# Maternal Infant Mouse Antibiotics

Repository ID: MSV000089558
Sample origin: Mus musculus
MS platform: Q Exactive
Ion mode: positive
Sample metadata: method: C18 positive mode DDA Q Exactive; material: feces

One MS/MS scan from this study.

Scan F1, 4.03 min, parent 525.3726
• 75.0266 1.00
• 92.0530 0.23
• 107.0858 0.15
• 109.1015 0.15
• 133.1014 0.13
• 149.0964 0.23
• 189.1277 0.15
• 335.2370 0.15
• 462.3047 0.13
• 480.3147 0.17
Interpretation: Losses from the precursor: C2H7N to 480.3147. Candidate ion formulas, none certain: C29H53N2O4S+ (score 0.85, explains 100%). Assuming C29H53N2O4S+: fragment formulas: 480.3147 C27H46NO4S+, 462.3047 C27H44NO3S+, 335.2370 C16H35N2O3S+, 189.1277 C13H17O+, 149.0964 C10H13O+, 133.1014 C10H13+, 109.1015 C8H13+, 107.0858 C8H11+, 92.0530 C3H10NS+, 75.0266 C3H7S+. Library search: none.
